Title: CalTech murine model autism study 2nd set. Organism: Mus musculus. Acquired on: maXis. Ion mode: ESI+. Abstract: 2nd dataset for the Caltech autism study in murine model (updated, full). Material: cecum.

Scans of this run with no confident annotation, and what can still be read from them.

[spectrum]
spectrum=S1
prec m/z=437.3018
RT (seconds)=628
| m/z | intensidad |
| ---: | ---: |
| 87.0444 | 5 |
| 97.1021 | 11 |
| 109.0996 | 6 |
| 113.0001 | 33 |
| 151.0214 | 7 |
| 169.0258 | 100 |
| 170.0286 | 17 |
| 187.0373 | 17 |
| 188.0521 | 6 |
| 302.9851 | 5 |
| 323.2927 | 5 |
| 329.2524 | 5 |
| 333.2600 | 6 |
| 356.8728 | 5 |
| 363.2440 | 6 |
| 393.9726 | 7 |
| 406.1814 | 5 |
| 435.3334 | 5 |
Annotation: By mass alone: 97.1021 C7H13+, 87.0444 C4H7O2+.

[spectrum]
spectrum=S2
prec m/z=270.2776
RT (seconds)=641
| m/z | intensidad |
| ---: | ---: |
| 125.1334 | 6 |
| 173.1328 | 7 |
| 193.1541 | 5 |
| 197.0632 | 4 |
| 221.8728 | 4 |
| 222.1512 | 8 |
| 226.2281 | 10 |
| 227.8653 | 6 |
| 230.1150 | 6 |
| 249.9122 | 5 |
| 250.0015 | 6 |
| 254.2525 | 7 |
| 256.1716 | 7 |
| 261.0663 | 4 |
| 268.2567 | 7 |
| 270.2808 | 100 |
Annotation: Best ion formula, uncertain: C17H36NO+. This scan alone may not settle the call.

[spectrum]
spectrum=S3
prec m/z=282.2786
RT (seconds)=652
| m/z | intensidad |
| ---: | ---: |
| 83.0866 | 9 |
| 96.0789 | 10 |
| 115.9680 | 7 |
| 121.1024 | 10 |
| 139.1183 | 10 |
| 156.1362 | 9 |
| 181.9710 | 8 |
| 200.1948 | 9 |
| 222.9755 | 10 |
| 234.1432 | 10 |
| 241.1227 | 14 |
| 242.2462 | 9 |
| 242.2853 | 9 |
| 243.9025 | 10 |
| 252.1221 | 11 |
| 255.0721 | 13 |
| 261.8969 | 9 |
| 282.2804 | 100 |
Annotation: Best ion formula, uncertain: C18H36NO+. This scan alone may not settle the call.

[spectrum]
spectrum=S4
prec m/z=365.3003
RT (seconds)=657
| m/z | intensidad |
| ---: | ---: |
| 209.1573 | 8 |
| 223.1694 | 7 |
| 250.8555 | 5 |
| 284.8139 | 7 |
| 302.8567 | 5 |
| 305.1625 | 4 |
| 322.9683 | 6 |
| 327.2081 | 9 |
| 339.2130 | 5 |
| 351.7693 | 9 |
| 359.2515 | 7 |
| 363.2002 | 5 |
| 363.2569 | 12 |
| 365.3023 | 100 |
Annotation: Best ion formula, uncertain: C21H42NaO3+. Another ion of the same compound would help confirm this.

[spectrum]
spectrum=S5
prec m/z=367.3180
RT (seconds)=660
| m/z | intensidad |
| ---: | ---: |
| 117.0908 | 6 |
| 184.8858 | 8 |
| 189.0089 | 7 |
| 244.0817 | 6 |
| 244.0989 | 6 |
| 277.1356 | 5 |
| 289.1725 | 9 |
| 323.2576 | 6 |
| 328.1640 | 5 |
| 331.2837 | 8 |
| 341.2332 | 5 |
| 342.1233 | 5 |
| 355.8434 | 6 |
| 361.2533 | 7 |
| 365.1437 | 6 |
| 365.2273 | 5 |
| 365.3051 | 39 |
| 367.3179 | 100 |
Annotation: Best ion formula, uncertain: C21H44NaO3+. This scan alone may not settle the call.

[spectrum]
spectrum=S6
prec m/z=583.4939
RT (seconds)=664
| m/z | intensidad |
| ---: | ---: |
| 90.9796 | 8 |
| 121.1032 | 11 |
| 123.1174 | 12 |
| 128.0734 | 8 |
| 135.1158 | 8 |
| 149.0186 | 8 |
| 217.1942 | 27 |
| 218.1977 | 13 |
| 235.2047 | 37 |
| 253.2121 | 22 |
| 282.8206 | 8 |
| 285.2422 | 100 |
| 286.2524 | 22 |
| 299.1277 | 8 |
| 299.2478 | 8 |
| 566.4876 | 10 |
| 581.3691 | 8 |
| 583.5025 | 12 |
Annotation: Assigned ions: 285.2422 C17H33O3+, 235.2047 C16H27O+, 217.1942 C16H25+, 135.1158 C10H15+, 123.1174 C9H15+. Best ion formula, uncertain: C35H67O6+. (p = 0.60).
Chance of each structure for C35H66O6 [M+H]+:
- CCCCCCCCCCCCCCC(O)C(O)CCCCCCC(O)CCCCCC(O)CC1=CC(C)OC1=O (0.07)
- none of these (0.93)

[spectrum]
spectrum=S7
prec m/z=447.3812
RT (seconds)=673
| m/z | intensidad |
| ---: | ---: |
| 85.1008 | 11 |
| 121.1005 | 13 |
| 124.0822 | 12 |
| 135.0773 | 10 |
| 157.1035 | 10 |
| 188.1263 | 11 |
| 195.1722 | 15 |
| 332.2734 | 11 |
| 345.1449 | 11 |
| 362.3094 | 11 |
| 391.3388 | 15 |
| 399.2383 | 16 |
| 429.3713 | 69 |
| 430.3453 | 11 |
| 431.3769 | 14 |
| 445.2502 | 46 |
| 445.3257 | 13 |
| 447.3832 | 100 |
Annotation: Fragments: 429.3713 C29H49O2+, 121.1005 C9H13+, 85.1008 C6H13+. Best ion formula, uncertain: C29H51O3+.

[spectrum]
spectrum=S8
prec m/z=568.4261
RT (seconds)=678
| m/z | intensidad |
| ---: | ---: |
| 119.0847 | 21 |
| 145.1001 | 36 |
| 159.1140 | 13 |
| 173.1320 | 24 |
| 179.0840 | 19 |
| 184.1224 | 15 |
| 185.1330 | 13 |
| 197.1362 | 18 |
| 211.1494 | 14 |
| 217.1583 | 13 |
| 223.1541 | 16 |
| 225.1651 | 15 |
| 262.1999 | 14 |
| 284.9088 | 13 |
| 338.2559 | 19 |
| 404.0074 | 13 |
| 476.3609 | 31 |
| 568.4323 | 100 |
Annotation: Unknown.

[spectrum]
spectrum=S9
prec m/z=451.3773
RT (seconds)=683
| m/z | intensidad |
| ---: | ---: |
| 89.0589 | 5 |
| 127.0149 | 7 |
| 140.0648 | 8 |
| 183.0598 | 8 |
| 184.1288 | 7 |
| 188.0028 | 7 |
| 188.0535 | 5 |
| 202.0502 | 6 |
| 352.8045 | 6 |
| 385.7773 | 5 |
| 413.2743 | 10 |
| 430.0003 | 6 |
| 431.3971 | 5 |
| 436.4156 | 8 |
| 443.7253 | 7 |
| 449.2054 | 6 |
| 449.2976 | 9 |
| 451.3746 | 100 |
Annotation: The ion is C26H52NaO4+. Another ion of the same compound would help confirm this.

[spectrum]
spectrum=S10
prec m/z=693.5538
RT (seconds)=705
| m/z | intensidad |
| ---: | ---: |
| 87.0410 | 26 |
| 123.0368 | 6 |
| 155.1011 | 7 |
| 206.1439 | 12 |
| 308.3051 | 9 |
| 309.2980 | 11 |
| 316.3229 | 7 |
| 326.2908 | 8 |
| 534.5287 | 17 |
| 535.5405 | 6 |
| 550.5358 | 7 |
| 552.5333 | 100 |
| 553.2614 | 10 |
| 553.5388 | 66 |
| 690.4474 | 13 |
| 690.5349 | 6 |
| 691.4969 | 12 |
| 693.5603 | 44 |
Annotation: Fragments: 552.5333 C35H70NO3+, 316.3229 C19H42NO2+. A weak lead: PE-Cer 35:0;O3, C37H77N2O7P, [M+H]+. (p = 0.58)

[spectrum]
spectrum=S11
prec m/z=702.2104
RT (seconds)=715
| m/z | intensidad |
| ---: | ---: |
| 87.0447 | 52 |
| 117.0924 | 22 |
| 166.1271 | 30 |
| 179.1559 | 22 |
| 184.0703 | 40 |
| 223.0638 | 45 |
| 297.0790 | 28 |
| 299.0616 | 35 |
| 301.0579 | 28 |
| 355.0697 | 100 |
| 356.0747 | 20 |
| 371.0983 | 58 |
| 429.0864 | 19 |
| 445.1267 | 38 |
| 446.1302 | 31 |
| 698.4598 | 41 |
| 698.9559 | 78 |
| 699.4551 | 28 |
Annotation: Reads as siloxane background ion. This scan alone may not settle the call. (p = 0.93)

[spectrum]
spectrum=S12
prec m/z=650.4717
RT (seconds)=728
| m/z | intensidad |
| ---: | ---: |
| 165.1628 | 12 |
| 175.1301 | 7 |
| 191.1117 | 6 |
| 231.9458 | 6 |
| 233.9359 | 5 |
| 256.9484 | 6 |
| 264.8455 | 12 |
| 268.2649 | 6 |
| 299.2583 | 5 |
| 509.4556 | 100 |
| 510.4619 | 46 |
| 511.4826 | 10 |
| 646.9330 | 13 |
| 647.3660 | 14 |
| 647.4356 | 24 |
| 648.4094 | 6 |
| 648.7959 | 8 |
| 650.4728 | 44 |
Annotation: Fragments: 509.4556 C32H61O4+, 299.2583 C18H35O3+, 268.2649 C17H34NO+, 165.1628 C12H21+. Best ion formula, uncertain: C34H69NO8P+. (p = 0.75)

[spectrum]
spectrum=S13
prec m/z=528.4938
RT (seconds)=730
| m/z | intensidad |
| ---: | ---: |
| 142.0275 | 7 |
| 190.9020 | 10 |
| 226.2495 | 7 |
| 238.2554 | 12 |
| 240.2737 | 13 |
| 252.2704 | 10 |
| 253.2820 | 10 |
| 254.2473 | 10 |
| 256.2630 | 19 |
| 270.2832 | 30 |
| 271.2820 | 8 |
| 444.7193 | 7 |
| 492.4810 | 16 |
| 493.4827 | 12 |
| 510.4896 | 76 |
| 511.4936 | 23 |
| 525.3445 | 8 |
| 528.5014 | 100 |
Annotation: No confident match or formula.

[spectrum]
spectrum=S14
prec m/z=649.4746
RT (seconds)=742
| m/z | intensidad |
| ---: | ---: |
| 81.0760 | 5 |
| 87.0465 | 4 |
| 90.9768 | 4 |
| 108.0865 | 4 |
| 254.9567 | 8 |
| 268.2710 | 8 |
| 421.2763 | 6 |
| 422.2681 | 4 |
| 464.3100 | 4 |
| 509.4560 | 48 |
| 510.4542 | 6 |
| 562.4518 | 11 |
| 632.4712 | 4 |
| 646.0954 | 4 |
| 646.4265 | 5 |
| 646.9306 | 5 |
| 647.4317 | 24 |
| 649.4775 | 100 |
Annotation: C35H66N2NaO7+; most likely C35H66N2O7 as [M+Na]+. No structure assigned. Class: Carboxylic acids and derivatives. Another ion of the same compound would help confirm this. (p = 0.83)

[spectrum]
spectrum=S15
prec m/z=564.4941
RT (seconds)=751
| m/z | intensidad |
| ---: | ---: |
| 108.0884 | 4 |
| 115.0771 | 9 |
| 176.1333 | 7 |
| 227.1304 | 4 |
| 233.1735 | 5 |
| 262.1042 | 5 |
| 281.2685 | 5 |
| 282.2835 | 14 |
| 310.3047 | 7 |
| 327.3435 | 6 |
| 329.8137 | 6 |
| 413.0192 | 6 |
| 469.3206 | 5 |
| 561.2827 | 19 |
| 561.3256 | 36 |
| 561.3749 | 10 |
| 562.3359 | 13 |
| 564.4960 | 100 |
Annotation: The ion is C33H67NNaO4+. Another ion of the same compound would help confirm this.

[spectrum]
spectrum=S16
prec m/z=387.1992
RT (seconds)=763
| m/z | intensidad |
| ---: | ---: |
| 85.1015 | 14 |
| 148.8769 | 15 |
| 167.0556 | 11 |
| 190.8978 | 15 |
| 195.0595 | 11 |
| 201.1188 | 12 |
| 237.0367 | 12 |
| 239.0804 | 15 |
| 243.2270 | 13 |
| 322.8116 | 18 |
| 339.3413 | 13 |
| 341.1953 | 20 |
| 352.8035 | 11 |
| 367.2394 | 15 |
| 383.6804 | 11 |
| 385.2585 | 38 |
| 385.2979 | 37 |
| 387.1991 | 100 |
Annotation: Neutral losses: CH2O2 to 341.1953. By mass alone: 85.1015 C6H13+.

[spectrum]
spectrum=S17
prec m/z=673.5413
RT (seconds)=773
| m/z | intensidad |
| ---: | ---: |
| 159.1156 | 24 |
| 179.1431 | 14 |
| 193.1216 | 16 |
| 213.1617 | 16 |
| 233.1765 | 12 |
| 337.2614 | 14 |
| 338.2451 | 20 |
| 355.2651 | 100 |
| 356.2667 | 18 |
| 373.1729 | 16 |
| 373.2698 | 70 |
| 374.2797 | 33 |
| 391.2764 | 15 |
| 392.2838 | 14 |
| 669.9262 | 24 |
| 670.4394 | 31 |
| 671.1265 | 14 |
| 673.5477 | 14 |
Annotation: Peaks explained: 355.2651 C24H35O2+, 193.1216 C12H17O2+, 179.1431 C12H19O+, 159.1156 C12H15+. Likely CCCCCCCCC=CCCCCCCCC(=O)OC1CCC2(C)C(C1)CC(O)C1C2CC(O)C2(C)C(C(C)CCC(=O)O)CCC12 or a close isomer (C42H72O6, [M+H]+).

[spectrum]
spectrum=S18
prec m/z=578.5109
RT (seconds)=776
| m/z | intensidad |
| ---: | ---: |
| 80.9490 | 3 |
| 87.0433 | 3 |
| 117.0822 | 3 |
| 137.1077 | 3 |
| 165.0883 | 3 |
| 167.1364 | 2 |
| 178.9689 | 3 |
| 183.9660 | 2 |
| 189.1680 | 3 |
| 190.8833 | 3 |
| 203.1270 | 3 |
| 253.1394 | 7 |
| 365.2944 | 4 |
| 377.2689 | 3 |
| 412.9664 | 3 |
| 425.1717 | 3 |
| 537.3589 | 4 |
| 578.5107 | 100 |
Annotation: Best ion formula, uncertain: C34H69NNaO4+. Another ion of the same compound would help confirm this.

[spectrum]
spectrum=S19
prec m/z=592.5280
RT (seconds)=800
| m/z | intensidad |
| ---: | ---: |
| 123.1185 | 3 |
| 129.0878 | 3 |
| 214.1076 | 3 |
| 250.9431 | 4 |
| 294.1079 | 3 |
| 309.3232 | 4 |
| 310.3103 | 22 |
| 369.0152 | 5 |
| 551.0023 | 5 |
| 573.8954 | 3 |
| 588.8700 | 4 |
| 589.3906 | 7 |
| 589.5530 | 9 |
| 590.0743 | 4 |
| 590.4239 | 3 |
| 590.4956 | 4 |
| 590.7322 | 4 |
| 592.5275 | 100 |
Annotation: The ion is C35H71NNaO4+. Another ion of the same compound would help confirm this.

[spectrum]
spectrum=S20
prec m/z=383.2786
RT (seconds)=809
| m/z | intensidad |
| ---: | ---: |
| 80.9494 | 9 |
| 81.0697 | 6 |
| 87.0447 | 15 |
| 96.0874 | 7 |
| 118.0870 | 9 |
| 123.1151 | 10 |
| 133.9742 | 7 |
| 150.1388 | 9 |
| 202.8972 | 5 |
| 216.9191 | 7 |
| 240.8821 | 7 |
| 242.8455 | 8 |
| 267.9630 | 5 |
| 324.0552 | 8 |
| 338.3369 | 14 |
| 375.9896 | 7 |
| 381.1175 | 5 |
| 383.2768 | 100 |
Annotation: By mass alone: 118.0870 C5H12NO2+, 87.0447 C4H7O2+, 81.0697 C6H9+.

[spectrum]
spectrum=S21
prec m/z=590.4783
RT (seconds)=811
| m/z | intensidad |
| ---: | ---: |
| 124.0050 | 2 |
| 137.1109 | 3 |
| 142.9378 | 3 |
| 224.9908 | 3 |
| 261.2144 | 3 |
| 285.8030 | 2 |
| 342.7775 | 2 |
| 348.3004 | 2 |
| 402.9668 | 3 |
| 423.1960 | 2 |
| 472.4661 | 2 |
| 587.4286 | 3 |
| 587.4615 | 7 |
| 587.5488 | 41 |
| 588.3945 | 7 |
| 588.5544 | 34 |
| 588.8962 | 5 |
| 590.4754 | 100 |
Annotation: Best ion formula, uncertain: C34H65NNaO5+. Another ion of the same compound would help confirm this.

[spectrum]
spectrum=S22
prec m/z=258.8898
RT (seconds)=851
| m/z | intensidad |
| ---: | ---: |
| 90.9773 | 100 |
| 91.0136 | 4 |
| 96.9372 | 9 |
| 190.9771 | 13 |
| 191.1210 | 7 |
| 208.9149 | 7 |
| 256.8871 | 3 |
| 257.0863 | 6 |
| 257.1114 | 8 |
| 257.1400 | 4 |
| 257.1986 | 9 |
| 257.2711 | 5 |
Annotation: Probably not a sample metabolite as such: salt cluster ion, CH5O4Cl2Na3K+. This scan alone may not settle the call. (p = 0.93)

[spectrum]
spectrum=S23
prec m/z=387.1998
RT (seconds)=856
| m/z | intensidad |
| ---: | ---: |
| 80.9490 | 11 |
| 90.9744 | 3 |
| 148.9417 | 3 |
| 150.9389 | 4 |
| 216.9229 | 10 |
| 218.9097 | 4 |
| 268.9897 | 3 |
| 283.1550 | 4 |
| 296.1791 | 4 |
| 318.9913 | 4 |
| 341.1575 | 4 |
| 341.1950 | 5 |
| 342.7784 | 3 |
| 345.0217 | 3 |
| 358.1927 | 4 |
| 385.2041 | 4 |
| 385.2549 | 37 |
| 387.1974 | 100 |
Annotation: Neutral losses: CH2O2 to 341.1950, C2H6O to 341.1575.

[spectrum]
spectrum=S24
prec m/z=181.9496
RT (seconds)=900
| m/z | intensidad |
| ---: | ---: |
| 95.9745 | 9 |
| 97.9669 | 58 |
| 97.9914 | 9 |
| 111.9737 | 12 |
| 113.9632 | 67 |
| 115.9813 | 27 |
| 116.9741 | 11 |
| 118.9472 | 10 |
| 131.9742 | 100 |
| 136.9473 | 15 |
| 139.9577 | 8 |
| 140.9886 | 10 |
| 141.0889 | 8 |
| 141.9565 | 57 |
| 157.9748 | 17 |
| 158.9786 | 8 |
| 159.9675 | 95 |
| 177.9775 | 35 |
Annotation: Reads as inorganic or metal-containing ion. (p = 0.80)
